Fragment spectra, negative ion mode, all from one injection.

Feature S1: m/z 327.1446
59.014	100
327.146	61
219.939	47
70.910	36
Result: Tentative composition C16H23O7-. The spectrum may be mixed. RT = 2.6 min CE 30.

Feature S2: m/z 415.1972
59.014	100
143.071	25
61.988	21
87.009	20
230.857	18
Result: The ion is C20H31O9-. This scan alone may not settle the call. The spectrum may be mixed. RT = 2.6 min CE 30.

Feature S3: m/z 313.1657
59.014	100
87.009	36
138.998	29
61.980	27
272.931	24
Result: Tentative composition C16H25O6-. The spectrum may be mixed. RT = 2.6 min CE 30.

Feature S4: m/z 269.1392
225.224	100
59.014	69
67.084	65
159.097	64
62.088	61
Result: Tentative composition C14H21O5-. The spectrum may be mixed. RT = 2.6 min CE 30.

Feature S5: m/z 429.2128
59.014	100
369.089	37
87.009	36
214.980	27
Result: The ion is C21H33O9-. This scan alone may not settle the call. The spectrum may be mixed. RT = 2.6 min CE 30.

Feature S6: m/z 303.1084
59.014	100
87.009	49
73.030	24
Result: The ion is C13H19O8-. This scan alone may not settle the call. The spectrum may be mixed. RT = 2.6 min CE 30.

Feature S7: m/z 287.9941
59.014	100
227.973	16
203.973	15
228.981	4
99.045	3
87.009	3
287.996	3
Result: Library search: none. Ranked ion formulas (unconfirmed): C8H8N3O5P2- 0.42; C10H8Cl2N3O3- 0.26; C6H11NO8PS- 0.10. Losses from the precursor: C2H4O2 to 227.973. RT = 2.6 min CE 30.

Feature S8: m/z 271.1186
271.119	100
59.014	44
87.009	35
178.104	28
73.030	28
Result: Main product ions: 87.009 C3H3O3-, 73.030 C3H5O2-, 59.014 C2H3O2-. Tentative composition C13H19O6-. The spectrum may be mixed. RT = 2.6 min CE 30.
Candidates for C13H20O6 [M-H]-, with the chance of each: 3-ethoxy-3-(4-hydroxy-3,5-dimethoxyphenyl)propane-1,2-diol, CCOC(c1cc(OC)c(O)c(OC)c1)C(O)CO, p=0.05 | 4-phenylmethoxyhexane-1,2,3,5,6-pentol, OCC(O)C(O)C(OCc1ccccc1)C(O)CO, p=0.04 | CC(=O)OC1CC(C)(C)C2(O)C(=O)C(O)OC2(C)C1, p=0.04 | other, p=0.87

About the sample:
Source: Caenorhabditis elegans
Instrument: Thermo Orbitrap ID-X Tribrid
Study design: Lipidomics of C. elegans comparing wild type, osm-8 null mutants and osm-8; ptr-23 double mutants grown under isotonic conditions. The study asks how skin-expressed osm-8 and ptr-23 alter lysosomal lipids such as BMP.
Method: negative mode lipidomics, C18
Time: day 1 adult
Medium: NGM plates with OP50, 51 mM NaCl
Material: whole worms (day 1 adults)
Genotype: osm-8(dr170) mutant
Project: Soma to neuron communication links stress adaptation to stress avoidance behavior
